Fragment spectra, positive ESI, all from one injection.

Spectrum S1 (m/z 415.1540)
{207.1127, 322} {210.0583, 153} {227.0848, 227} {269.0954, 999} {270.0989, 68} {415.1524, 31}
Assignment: Neutral losses: C6H10O4 to 269.0954. Formula: undetermined. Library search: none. Elutes at 2.0 min.

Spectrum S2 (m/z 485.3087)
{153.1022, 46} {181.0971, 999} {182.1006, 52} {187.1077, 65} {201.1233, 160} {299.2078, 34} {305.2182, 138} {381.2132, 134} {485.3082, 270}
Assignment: Formula: undetermined. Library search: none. Elutes at 2.0 min.

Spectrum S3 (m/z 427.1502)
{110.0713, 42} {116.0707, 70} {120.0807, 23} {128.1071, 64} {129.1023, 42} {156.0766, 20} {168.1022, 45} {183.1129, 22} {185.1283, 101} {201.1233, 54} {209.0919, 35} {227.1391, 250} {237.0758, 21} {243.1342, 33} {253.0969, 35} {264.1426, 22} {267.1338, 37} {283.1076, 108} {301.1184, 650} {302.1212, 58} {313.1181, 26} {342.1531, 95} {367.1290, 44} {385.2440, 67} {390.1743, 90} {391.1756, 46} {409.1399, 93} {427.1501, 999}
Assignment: Neutral losses: H2O to 409.1399. Small ions: 129.1023 C6H13N2O+, 128.1071 C7H14NO+, 116.0707 C5H10NO2+, 110.0713 C5H8N3+. Formula: undetermined. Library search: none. Elutes at 2.1 min.

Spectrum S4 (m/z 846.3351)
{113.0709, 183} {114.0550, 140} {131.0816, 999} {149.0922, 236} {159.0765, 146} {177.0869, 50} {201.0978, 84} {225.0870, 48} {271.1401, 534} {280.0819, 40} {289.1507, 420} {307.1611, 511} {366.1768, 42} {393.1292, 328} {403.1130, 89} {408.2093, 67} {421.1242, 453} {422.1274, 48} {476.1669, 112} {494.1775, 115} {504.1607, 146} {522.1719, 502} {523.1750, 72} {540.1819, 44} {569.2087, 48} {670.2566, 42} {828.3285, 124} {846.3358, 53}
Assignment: Small ions: 159.0765 C6H11N2O3+, 149.0922 C5H13N2O3+, 131.0816 C5H11N2O2+, 114.0550 C5H8NO2+, 113.0709 C5H9N2O+. Formula: undetermined. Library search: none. Elutes at 1.9 min.

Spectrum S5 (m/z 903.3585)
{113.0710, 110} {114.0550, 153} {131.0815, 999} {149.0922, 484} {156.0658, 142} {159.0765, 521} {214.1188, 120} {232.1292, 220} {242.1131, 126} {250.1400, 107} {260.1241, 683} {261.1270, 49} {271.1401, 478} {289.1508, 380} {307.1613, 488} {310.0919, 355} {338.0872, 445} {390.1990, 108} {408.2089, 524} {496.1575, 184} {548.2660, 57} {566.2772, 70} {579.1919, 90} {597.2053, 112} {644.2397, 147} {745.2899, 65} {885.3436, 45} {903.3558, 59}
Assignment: Small ions: 159.0765 C6H11N2O3+, 156.0658 C7H10NO3+, 149.0922 C5H13N2O3+, 131.0815 C5H11N2O2+, 114.0550 C5H8NO2+, 113.0710 C5H9N2O+. Formula: undetermined. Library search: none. Elutes at 2.0 min.

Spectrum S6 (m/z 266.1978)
{100.0393, 37} {102.0913, 25} {114.0914, 32}[C6H12NO+] {128.1070, 30} {168.1018, 27} {178.1339, 34}[C10H16N3+] {185.1284, 67} {193.1336, 747}[C11H17N2O+] {194.1371, 32} {201.1233, 124} {210.1600, 63}[C11H20N3O+] {213.1233, 41} {220.1446, 55}[C12H18N3O+] {224.1392, 53} {227.1392, 37} {235.1553, 84}[C12H19N4O+] {249.1710, 74}[C13H21N4O+] {266.1976, 999}[C13H24N5O+ (precursor)]
Assignment: Ion C13H24N5O+, likely [M+H]+ of C13H23N5O; structure open. Elutes at 2.1 min.

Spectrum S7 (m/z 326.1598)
{121.0648, 438}[C8H9O+] {138.0914, 198}[C8H12NO+] {166.0976, 67} {180.1019, 999}[C10H14NO2+] {181.1053, 54}
Assignment: Best ion formula, uncertain: C16H24NO6+. Elutes at 2.0 min.
Ranked candidates for C16H23NO6 [M+H]+: COc1ccc(CC(NC(=O)OC(C)(C)C)C(=O)O)cc1OC (0.06); CC(=O)NCCc1ccc(OC2OC(C)C(O)C(O)C2O)cc1 (in silico) (0.04); something else (0.90)

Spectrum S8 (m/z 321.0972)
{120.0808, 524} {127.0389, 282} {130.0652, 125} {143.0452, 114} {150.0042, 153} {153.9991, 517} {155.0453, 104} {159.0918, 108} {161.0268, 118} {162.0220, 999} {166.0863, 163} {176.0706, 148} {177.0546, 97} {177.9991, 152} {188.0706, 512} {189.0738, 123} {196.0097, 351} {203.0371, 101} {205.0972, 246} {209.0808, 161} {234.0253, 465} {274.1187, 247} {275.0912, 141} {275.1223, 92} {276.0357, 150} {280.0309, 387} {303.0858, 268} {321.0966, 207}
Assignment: Neutral losses: H2O to 303.0858, CH2O2 to 275.0912. Small ions: 159.0918 C10H11N2+, 155.0453 C6H7N2O3+, 143.0452 C5H7N2O3+, 130.0652 C9H8N+, 127.0389 C6H7O3+, 120.0808 C8H10N+. Often a marker: 120.0808 (phenylalanine immonium); isomers are possible. Formula candidates: C13H19N2NaO4P+ 0.18. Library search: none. Elutes at 2.0 min.

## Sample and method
Source: Streptomyces sp.
Instrument: Q Exactive
Sample: extract: methanol; material: culture extract; time: 14 days; method: C18 reversed phase, positive mode DDA, Q Exactive; medium: ISP-2 agar
Project: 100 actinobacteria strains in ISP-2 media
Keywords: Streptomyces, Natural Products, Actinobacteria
